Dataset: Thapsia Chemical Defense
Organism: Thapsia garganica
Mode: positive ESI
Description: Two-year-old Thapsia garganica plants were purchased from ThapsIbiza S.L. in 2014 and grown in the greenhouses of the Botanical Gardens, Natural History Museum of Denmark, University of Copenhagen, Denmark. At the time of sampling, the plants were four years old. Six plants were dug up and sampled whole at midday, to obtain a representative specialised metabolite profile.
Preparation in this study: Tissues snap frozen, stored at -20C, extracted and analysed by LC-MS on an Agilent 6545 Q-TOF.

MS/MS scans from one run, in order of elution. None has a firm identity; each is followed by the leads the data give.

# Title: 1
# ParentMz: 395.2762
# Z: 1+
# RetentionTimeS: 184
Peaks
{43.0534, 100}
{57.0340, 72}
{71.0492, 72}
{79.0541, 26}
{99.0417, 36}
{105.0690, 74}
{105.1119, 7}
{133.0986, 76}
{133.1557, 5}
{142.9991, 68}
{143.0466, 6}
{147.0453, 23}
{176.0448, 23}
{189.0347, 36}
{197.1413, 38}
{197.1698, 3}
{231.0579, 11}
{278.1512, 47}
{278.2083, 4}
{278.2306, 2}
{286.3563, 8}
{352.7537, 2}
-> Fragments with one fitting formula: 79.0541 C6H7+, 57.0340 C3H5O+, 43.0534 C3H7+. Formula: undetermined. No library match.

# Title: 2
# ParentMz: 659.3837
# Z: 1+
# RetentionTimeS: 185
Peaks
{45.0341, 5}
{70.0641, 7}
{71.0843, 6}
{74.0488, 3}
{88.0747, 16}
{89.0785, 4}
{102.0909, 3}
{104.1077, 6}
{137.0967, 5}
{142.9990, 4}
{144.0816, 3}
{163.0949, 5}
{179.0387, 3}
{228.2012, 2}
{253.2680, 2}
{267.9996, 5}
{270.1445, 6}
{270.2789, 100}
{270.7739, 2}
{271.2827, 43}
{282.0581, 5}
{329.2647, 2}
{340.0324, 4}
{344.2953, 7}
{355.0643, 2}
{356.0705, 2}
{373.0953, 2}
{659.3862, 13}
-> Fragments with one fitting formula: 137.0967 C9H13O+, 104.1077 C5H14NO+, 88.0747 C4H10NO+, 71.0843 C5H11+, 70.0641 C4H8N+, 45.0341 C2H5O+. Formula: undetermined. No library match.

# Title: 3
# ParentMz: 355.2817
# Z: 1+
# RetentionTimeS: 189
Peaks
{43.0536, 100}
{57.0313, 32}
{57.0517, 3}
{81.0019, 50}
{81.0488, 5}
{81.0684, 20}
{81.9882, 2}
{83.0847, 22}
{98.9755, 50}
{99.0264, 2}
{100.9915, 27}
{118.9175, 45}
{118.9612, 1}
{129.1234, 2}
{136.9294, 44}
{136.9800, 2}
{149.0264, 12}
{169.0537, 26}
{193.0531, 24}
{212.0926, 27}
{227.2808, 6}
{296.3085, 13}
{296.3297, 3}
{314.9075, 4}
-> Fragments with one fitting formula: 83.0847 C6H11+, 43.0536 C3H7+. Formula: undetermined. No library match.

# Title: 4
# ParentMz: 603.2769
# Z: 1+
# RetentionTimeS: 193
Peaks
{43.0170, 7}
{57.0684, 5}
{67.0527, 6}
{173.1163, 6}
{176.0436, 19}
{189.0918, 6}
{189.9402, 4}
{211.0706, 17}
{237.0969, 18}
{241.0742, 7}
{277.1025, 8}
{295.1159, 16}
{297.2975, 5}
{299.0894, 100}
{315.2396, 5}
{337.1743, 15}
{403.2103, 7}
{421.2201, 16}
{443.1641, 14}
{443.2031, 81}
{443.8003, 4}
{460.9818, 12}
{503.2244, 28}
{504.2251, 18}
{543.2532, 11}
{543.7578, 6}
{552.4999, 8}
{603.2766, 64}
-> [M+Na]+ of C30H44O11; best candidate, uncertain: CC=C(C)C(=O)OC1C(C)=C2C(C1OC(=O)CCCCCCC)C(C)(OC(C)=O)CC(O)C1(O)C2OC(=O)C1(C)O.
Ranked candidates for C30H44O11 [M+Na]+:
CC=C(C)C(=O)OC1C(C)=C2C(C1OC(=O)CCCCCCC)C(C)(OC(C)=O)CC(O)C1(O)C2OC(=O)C1(C)O (0.59)
CC=C(C)C(=O)OC1C(C)=C2C(C1OC(=O)CCCCCCC)C(C)(OC(C)=O)CC1OC(=O)C(C)(O)C1(O)C2O (0.07)
other (0.34)
Fragment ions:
603.2766 = precursor
543.2532 = C28H40NaO9+
443.1641 = C22H28NaO8+
337.1743 = C20H26NaO3+
237.0969 = C9H17O7+
189.0918 = C12H13O2+
176.0436 = C8H9NaO3+•
173.1163 = C9H17O3+
43.0170 = C2H3O+

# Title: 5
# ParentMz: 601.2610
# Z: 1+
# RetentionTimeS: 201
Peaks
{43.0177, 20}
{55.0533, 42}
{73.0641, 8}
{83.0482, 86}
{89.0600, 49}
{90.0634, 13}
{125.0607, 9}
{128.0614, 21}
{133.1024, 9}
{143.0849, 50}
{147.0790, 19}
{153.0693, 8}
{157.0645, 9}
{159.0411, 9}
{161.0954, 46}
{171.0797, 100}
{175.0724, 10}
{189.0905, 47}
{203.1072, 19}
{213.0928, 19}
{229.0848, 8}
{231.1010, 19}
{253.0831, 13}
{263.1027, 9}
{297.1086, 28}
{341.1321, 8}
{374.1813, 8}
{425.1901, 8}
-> Ion C30H42NaO11+, likely [M+Na]+ of C30H42O11; structure open. A better scan would help confirm this.
Fragment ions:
425.1901 = C23H30NaO6+
297.1086 = C16H18NaO4+
263.1027 = C16H16NaO2+
253.0831 = C14H14NaO3+
231.1010 = C14H15O3+
229.0848 = C14H13O3+
203.1072 = C13H15O2+
189.0905 = C12H13O2+
175.0724 = C9H12NaO2+
171.0797 = C12H11O+
161.0954 = C11H13O+
159.0411 = C8H8NaO2+
157.0645 = C11H9O+
153.0693 = C12H9+
147.0790 = C10H11O+
143.0849 = C11H11+
128.0614 = C10H8+•
89.0600 = C4H9O2+
83.0482 = C5H7O+
73.0641 = C4H9O+
55.0533 = C4H7+
43.0177 = C2H3O+

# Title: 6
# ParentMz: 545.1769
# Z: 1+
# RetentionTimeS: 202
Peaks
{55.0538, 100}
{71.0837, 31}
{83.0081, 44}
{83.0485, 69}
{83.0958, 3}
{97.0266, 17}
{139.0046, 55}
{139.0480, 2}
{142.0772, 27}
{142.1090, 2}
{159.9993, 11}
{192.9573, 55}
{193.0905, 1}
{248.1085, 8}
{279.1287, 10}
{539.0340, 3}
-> Tentative composition C26H34KO10+. Another ion of the same compound would help confirm this.

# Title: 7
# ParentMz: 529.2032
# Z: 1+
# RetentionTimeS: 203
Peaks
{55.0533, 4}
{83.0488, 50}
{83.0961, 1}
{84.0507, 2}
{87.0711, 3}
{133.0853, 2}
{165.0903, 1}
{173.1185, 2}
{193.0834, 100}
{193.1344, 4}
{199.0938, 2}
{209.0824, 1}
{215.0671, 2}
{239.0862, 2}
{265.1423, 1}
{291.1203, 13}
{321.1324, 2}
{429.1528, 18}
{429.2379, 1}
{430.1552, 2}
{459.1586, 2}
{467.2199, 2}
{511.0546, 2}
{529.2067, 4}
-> Likely Neohelmanthicin A, CC=C(C)C(=O)OC(c1cc(OC)c2c(c1)OCO2)C(C)OC(=O)C(C)(O)C(C)OC(=O)C(C)=CC (C26H34O10, [M+Na]+).
Ranked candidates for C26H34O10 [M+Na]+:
Neohelmanthicin A, CC=C(C)C(=O)OC(c1cc(OC)c2c(c1)OCO2)C(C)OC(=O)C(C)(O)C(C)OC(=O)C(C)=CC (0.72)
CC=C(C)C(=O)OC(c1cc(OC)c2c(c1)OCO2)C(C)OC(=O)C(C)(OC(=O)C(C)=CC)C(C)O (0.03)
other (0.25)
Fragment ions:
529.2067 = precursor
193.0834 = C9H14NaO3+
83.0488 = C5H7O+ (*C(=O)C(C)=CC)
55.0533 = C4H7+ (*C(C)=CC)

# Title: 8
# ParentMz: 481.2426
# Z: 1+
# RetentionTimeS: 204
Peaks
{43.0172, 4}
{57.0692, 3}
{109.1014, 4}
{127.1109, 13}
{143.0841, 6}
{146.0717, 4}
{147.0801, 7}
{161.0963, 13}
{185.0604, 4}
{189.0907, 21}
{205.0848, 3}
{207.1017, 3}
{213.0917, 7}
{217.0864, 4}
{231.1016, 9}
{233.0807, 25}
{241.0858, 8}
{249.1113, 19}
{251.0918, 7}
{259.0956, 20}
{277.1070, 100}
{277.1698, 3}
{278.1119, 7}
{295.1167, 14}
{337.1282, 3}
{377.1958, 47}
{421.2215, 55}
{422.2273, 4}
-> Tentative composition C25H37O9+. Possibly formed in the source.
Fragment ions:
421.2215 = C23H33O7+
377.1958 = C21H29O6+
295.1167 = C15H19O6+
277.1070 = C15H17O5+
259.0956 = C15H15O4+
251.0918 = C13H15O5+
249.1113 = C14H17O4+
241.0858 = C15H13O3+
233.0807 = C13H13O4+
231.1016 = C14H15O3+
213.0917 = C14H13O2+
189.0907 = C12H13O2+
161.0963 = C11H13O+
147.0801 = C10H11O+
143.0841 = C11H11+
127.1109 = C8H15O+
109.1014 = C8H13+
43.0172 = C2H3O+

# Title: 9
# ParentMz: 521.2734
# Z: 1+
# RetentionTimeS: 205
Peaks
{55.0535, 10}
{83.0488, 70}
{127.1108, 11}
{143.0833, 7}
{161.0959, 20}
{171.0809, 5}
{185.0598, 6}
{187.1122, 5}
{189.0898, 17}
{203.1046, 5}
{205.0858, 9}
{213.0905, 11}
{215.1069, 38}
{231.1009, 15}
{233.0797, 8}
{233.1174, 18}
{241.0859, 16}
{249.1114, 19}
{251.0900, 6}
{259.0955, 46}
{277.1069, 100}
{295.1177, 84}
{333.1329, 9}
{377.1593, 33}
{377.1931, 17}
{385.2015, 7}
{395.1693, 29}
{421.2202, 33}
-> Ion C28H41O9+, likely [M+H]+ of C28H40O9; structure open.
Fragment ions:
421.2202 = C23H33O7+
395.1693 = C20H27O8+
385.2015 = C23H29O5+
377.1931 = C21H29O6+
377.1593 = C20H25O7+
333.1329 = C18H21O6+
295.1177 = C15H19O6+
277.1069 = C15H17O5+
259.0955 = C15H15O4+
251.0900 = C13H15O5+
249.1114 = C14H17O4+
241.0859 = C15H13O3+
233.1174 = C14H17O3+
233.0797 = C13H13O4+
231.1009 = C14H15O3+
215.1069 = C14H15O2+
213.0905 = C14H13O2+
205.0858 = C12H13O3+
189.0898 = C12H13O2+
187.1122 = C13H15O+
185.0598 = C12H9O2+
171.0809 = C12H11O+
161.0959 = C11H13O+
127.1108 = C8H15O+
83.0488 = C5H7O+
55.0535 = C4H7+

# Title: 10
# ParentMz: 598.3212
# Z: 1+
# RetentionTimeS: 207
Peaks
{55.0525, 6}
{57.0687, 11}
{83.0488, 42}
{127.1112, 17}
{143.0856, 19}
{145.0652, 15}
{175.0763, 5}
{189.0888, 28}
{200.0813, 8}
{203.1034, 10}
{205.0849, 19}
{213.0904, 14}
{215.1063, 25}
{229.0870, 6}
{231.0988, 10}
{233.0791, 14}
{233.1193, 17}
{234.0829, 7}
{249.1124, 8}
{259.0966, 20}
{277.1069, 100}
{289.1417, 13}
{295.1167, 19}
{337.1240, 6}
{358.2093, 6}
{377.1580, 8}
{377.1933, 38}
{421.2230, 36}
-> Tentatively CC=C(C)C(=O)OC1C(C)=C2C(C1OC(=O)CCCCCCC)C(C)(OC(C)=O)CC(O)C1(O)C2OC(=O)C1(C)O or a related isomer (C30H44O11, [M+NH4]+).
Ranked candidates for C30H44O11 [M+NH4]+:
CC=C(C)C(=O)OC1C(C)=C2C(C1OC(=O)CCCCCCC)C(C)(OC(C)=O)CC(O)C1(O)C2OC(=O)C1(C)O (0.38)
CC=C(C)C(=O)OC1C(C)=C2C(C1OC(=O)CCCCCCC)C(C)(OC(C)=O)CC1OC(=O)C(C)(O)C1(O)C2O (0.16)
other (0.46)
Fragment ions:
421.2230 = C23H33O7+
377.1933 = C21H29O6+
377.1580 = C20H25O7+
295.1167 = C15H19O6+
289.1417 = C17H21O4+
277.1069 = C15H17O5+
259.0966 = C15H15O4+
249.1124 = C14H17O4+
233.1193 = C17H15N+•
233.0791 = C13H13O4+
229.0870 = C14H13O3+
215.1063 = C14H15O2+
213.0904 = C14H13O2+
205.0849 = C12H13O3+
175.0763 = C11H11O2+
145.0652 = C10H9O+
143.0856 = C11H11+
127.1112 = C8H15O+
83.0488 = C5H7O+
57.0687 = C4H9+

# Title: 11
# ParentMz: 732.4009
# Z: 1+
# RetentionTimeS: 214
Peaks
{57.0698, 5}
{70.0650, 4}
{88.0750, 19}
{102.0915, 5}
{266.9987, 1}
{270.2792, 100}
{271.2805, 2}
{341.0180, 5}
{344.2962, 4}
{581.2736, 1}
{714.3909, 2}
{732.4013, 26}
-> Formula candidates: C32H62NO17+, score 0.79. Under C32H62NO17+: fragment formulas: 341.0180 C6H13O16+, 270.2792 C17H36NO+, 102.0915 C5H12NO+, 88.0750 C4H10NO+, 70.0650 C4H8N+, 57.0698 C4H9+. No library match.

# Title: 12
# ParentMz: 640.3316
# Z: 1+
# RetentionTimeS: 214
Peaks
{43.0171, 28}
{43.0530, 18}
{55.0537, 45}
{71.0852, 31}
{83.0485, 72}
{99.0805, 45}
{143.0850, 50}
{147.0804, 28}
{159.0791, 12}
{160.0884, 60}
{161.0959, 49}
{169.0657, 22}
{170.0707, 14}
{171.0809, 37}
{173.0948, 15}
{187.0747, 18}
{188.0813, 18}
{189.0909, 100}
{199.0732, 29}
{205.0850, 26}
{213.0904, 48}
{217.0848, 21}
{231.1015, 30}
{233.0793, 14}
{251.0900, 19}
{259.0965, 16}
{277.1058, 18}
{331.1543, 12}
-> Tentatively thapsigargicin, CC=C(C)C(=O)OC1C(C)=C2C(C1OC(=O)CCCCC)C(C)(OC(C)=O)CC(OC(=O)CCC)C1(O)C2OC(=O)C1(C)O or a related isomer (C32H46O12, [M+NH4]+).
Ranked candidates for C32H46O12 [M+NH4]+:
thapsigargicin, CC=C(C)C(=O)OC1C(C)=C2C(C1OC(=O)CCCCC)C(C)(OC(C)=O)CC(OC(=O)CCC)C1(O)C2OC(=O)C1(C)O (0.38)
CC=C(C)C(=O)OC1C(C)=C2C(C1OC(=O)CCCC)C(C)(OC(C)=O)CC(OC(=O)C(C)CC)C1(O)C2OC(=O)C1(C)O (0.07)
other (0.55)
Fragment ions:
331.1543 = C19H23O5+
277.1058 = C15H17O5+
259.0965 = C15H15O4+
251.0900 = C13H15O5+
233.0793 = C13H13O4+
231.1015 = C14H15O3+
217.0848 = C13H13O3+
213.0904 = C14H13O2+
205.0850 = C12H13O3+
189.0909 = C12H13O2+
187.0747 = C12H11O2+
173.0948 = C12H13O+
171.0809 = C12H11O+
169.0657 = C12H9O+
161.0959 = C11H13O+
160.0884 = C11H12O+•
159.0791 = C11H11O+
147.0804 = C10H11O+
143.0850 = C11H11+
99.0805 = C6H11O+
83.0485 = C5H7O+
71.0852 = C5H11+
55.0537 = C4H7+
43.0530 = C3H7+
43.0171 = C2H3O+

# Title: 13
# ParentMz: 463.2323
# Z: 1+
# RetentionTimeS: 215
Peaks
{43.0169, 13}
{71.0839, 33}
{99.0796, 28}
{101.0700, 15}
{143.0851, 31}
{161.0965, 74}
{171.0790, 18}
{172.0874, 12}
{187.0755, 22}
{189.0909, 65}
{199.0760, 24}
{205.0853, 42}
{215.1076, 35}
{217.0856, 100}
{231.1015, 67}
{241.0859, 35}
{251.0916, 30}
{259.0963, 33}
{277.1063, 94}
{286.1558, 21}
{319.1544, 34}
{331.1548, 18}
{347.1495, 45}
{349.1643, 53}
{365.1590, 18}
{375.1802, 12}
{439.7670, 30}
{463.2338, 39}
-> Tentative composition C25H35O8+. A better scan would help confirm this.
Fragment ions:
463.2338 = precursor
375.1802 = C21H27O6+
365.1590 = C19H25O7+
349.1643 = C19H25O6+
347.1495 = C19H23O6+
331.1548 = C19H23O5+
319.1544 = C18H23O5+
286.1558 = C18H22O3+•
277.1063 = C15H17O5+
259.0963 = C15H15O4+
251.0916 = C13H15O5+
241.0859 = C15H13O3+
231.1015 = C14H15O3+
217.0856 = C13H13O3+
215.1076 = C14H15O2+
205.0853 = C12H13O3+
199.0760 = C13H11O2+
189.0909 = C12H13O2+
187.0755 = C12H11O2+
172.0874 = C12H12O+•
171.0790 = C12H11O+
161.0965 = C11H13O+
143.0851 = C11H11+
99.0796 = C6H11O+
43.0169 = C2H3O+

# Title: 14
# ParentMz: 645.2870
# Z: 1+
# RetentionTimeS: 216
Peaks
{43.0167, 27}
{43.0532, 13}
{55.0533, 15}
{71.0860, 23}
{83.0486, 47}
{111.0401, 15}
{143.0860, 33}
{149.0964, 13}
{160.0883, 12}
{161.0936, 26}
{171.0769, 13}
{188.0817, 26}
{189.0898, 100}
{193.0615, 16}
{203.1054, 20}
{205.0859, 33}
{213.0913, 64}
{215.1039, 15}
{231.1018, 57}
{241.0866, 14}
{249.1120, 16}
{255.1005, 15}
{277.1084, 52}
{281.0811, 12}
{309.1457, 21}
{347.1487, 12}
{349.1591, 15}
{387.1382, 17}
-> Tentatively thapsigargicin, CC=C(C)C(=O)OC1C(C)=C2C(C1OC(=O)CCCCC)C(C)(OC(C)=O)CC(OC(=O)CCC)C1(O)C2OC(=O)C1(C)O or a related isomer (C32H46O12, [M+Na]+). Another ion of the same compound would help confirm this.
Fragment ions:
387.1382 = C19H24NaO7+
347.1487 = C19H23O6+
281.0811 = C17H13O4+
277.1084 = C15H17O5+
249.1120 = C14H17O4+
241.0866 = C15H13O3+
231.1018 = C14H15O3+
215.1039 = C12H16NaO2+
213.0913 = C14H13O2+
205.0859 = C12H13O3+
193.0615 = C12H10NaO+
189.0898 = C12H13O2+
171.0769 = C10H12NaO+
161.0936 = C9H14NaO+
160.0883 = C11H12O+•
149.0964 = C10H13O+
143.0860 = C11H11+
83.0486 = C5H7O+
71.0860 = C5H11+
55.0533 = C4H7+
43.0532 = C3H7+
43.0167 = C2H3O+

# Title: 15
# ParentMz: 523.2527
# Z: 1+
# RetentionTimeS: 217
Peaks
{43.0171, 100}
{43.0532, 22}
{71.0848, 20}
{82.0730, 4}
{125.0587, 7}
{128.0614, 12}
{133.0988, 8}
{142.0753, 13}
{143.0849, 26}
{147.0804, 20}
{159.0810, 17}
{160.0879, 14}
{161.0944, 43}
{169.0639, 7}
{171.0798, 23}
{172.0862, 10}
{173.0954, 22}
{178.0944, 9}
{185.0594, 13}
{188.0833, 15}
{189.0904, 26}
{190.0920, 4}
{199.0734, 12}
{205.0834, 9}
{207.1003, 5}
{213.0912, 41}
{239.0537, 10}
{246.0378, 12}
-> Ion C27H39O10+, likely [M+H]+ of C27H38O10; structure open.
Fragment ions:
246.0378 = C9H10O8+•
239.0537 = C11H11O6+
213.0912 = C14H13O2+
207.1003 = C12H15O3+
189.0904 = C12H13O2+
188.0833 = C12H12O2+•
185.0594 = C12H9O2+
173.0954 = C12H13O+
171.0798 = C12H11O+
169.0639 = C12H9O+
160.0879 = C11H12O+•
159.0810 = C11H11O+
147.0804 = C10H11O+
143.0849 = C11H11+
128.0614 = C10H8+•
125.0587 = C7H9O2+
71.0848 = C5H11+
43.0532 = C3H7+
43.0171 = C2H3O+
